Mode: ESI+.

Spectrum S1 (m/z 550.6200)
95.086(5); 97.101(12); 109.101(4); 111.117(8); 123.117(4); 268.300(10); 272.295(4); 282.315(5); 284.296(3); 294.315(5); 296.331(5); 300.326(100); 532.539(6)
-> Fragments with one fitting formula: 111.117 C8H15+, 97.101 C7H13+, 95.086 C7H11+. Retention time: 65.2 min.

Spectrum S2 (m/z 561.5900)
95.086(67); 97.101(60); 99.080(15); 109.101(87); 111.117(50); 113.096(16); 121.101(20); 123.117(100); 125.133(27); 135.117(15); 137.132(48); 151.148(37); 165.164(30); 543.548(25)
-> Fragments with one fitting formula: 165.164 C12H21+, 151.148 C11H19+, 137.132 C10H17+, 135.117 C10H15+, 125.133 C9H17+, 123.117 C9H15+, 121.101 C9H13+, 111.117 C8H15+, 109.101 C8H13+, 97.101 C7H13+, 95.086 C7H11+. Retention time: 64.8 min.

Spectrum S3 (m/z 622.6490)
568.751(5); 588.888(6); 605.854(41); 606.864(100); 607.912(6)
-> Best ion formula, uncertain: C41H84NO2+. A better scan would help confirm this. Some main peaks are unassigned, so the spectrum may be mixed. Retention time: 65.6 min.

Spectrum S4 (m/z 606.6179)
95.086(4) C7H11+; 97.101(2) C7H13+; 109.101(2) C8H13+; 111.117(1) C8H15+; 123.117(1) C9H15+; 266.284(8) C18H36N+; 267.287(1); 284.295(14) C18H38NO+; 285.298(2); 340.358(21) C22H46NO+; 341.361(5); 588.606(5) C40H78NO+; 589.609(3); 606.614(100) C40H80NO2+ (precursor)
-> A weak lead: Cer 40:0;O2, C40H81NO3, [M+H-H2O]+. Retention time: 65.0 min.

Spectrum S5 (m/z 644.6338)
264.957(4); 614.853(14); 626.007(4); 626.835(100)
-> Composition C43H82NO2+; not identified further. A better scan would help confirm this. Some main peaks are unassigned, so the spectrum may be mixed. Retention time: 65.0 min.

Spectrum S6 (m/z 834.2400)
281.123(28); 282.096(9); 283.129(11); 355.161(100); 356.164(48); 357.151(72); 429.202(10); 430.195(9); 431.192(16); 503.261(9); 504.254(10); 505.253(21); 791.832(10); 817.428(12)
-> Reads as siloxane background ion. A better scan would help confirm this. Retention time: 65.4 min.

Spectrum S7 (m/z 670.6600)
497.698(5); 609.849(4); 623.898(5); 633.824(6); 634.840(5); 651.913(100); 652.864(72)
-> Reads as inorganic or metal-containing ion. Retention time: 65.1 min.

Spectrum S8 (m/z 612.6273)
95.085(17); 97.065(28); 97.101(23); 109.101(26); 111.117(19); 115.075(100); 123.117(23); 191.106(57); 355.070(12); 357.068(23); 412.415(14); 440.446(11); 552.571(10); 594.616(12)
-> Mass differences fit H2O to 594.616. Formula candidates: C39H82NO3+ (score 0.84, explains 83%). The first would be C39H81NO3 as [M+H]+. Under C39H82NO3+: main product ions: 594.616 C39H80NO2+, 552.571 C36H74NO2+, 440.446 C28H58NO2+, 412.415 C26H54NO2+, 123.117 C9H15+, 115.075 C6H11O2+, 111.117 C8H15+, 109.101 C8H13+, 97.101 C7H13+, 97.065 C6H9O+, 95.085 C7H11+. Retention time: 65.3 min.

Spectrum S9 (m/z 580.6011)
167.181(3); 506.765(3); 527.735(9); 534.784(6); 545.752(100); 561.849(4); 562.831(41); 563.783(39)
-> Composition C38H78NO2+; not identified further. A better scan would help confirm this. Some main peaks are unassigned, so the spectrum may be mixed. Retention time: 64.9 min.

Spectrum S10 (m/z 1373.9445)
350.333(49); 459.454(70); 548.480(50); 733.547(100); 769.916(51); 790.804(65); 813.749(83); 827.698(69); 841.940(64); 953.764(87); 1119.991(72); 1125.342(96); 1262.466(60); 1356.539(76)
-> Best ion formula, uncertain: C75H139O17P2+. Another ion of the same compound would help confirm this. Some main peaks are unassigned, so the spectrum may be mixed. Retention time: 65.2 min.

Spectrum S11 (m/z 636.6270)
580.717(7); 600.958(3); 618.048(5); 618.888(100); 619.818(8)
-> Best ion formula, uncertain: C41H82NO3+. Retention time: 65.1 min.

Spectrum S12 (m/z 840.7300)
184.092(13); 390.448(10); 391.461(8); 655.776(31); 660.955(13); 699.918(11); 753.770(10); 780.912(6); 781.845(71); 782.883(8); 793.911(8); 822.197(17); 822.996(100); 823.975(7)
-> Best ion formula, uncertain: C50H98NO8+. A better scan would help confirm this. Some main peaks are unassigned, so the spectrum may be mixed. Retention time: 65.6 min.

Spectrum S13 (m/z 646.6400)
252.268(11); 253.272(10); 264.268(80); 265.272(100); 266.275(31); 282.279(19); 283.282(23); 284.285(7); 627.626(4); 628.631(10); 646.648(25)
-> Best ion formula, uncertain: C43H82NO2+. What was isolated is the M+2 isotope of that ion. Retention time: 65.2 min.

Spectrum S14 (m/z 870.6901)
184.109(100) C6H19NO3P+; 685.818(37); 812.999(5); 852.118(12); 853.020(21)
-> A weak lead: PC 42:2, C50H96NO8P, [M+H]+. A better scan would help confirm this. Retention time: 65.7 min.

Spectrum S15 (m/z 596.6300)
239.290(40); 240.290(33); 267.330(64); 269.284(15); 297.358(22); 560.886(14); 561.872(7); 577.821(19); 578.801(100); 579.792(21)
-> Reads as inorganic or metal-containing ion. A better scan would help confirm this. Retention time: 65.7 min.

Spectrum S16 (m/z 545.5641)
95.086(52) C7H11+; 97.065(30) C6H9O+; 97.101(41) C7H13+; 107.085(30) C8H11+; 109.101(87) C8H13+; 111.117(32) C8H15+; 121.101(51) C9H13+; 123.117(100) C9H15+; 125.096(31) C8H13O+; 137.132(42) C10H17+; 149.132(37) C11H17+; 151.148(25) C11H19+; 167.143(46) C11H19O+; 191.179(31) C14H23+
-> Best ion formula, uncertain: C38H73O+. Another ion of the same compound would help confirm this. Retention time: 64.8 min.

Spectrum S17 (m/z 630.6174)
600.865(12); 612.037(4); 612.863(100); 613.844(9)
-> Composition C42H80NO2+; not identified further. A better scan would help confirm this. Some main peaks are unassigned, so the spectrum may be mixed. Retention time: 64.8 min.

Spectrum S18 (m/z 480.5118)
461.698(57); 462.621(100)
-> Best ion formula, uncertain: C32H66NO+. A better scan would help confirm this. Retention time: 64.8 min.

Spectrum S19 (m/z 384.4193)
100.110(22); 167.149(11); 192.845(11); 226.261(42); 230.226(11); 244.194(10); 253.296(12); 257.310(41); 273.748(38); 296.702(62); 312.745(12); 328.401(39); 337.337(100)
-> Composition C25H54NO+; not identified further. A better scan would help confirm this. Some main peaks are unassigned, so the spectrum may be mixed. Retention time: 64.9 min.

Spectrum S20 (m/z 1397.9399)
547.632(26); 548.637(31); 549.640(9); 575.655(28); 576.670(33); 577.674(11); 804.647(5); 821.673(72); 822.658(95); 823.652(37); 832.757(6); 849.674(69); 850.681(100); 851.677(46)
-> Best ion formula, uncertain: C75H138NaO17P2+. What was isolated is the M+2 isotope of that ion. Retention time: 64.9 min.

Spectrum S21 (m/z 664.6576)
95.086(4) C7H11+; 266.284(21) C18H36N+; 284.295(42) C18H38NO+; 302.305(8) C18H40NO2+; 380.389(3); 628.638(7) C43H82NO+; 646.648(100) C43H84NO2+
-> A weak lead: Cer 43:1;O2, C43H85NO3, [M+H]+. Retention time: 65.7 min.

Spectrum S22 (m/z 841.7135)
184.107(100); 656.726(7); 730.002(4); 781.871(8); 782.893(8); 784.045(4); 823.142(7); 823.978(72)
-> Best ion formula, uncertain: C49H98N2O6P+. A better scan would help confirm this. Some main peaks are unassigned, so the spectrum may be mixed. Retention time: 65.6 min.

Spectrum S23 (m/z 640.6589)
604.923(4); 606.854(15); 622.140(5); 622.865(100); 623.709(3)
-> Best ion formula, uncertain: C41H86NO3+. A better scan would help confirm this. Retention time: 65.1 min.

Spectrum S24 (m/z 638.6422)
266.284(19) C18H36N+; 284.294(39) C18H38NO+; 302.305(10) C18H40NO2+; 354.372(17) C23H48NO+; 602.622(7) C41H80NO+; 620.633(100) C41H82NO2+
-> Likely the lipid Cer 41:0;O2 (C41H83NO3, [M+H]+). Retention time: 65.7 min.

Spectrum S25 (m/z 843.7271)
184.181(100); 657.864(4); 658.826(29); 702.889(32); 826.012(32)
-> Likely the lipid SM 44:1;O2 (C49H99N2O6P, [M+H]+). A better scan would help confirm this. Retention time: 65.2 min.

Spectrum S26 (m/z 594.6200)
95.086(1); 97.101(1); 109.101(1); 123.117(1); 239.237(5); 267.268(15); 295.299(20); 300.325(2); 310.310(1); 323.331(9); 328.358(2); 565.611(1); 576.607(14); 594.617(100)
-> Formula candidates: C39H80NO2+ (score 0.86, explains 95%). The first would be C39H79NO2 as [M+H]+. Under C39H80NO2+: fragments: 576.607 C39H78NO+, 328.358 C21H46NO+, 323.331 C22H43O+, 310.310 C20H40NO+, 300.325 C19H42NO+, 295.299 C20H39O+, 267.268 C18H35O+, 239.237 C16H31O+, 123.117 C9H15+, 109.101 C8H13+, 97.101 C7H13+, 95.086 C7H11+. Retention time: 65.0 min.

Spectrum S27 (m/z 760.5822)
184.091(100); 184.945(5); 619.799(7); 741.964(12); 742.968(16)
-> Best ion formula, uncertain: C42H83NO8P+. A better scan would help confirm this. Some main peaks are unassigned, so the spectrum may be mixed. Retention time: 64.9 min.

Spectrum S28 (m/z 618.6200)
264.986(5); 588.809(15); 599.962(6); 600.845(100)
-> Composition C41H80NO2+; not identified further. A better scan would help confirm this. Some main peaks are unassigned, so the spectrum may be mixed. Retention time: 65.1 min.

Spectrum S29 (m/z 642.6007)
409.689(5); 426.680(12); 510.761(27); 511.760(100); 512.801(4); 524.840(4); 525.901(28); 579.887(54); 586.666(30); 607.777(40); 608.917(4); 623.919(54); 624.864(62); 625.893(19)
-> Best ion formula, uncertain: C39H80NO5+. Some main peaks are unassigned, so the spectrum may be mixed. Retention time: 65.6 min.

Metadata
Species: Homo sapiens
MS platform: LTQ Orbitrap Velos
Time: 12 h
Material: primary human airway epithelial cells
Treatment: mock infection
Method: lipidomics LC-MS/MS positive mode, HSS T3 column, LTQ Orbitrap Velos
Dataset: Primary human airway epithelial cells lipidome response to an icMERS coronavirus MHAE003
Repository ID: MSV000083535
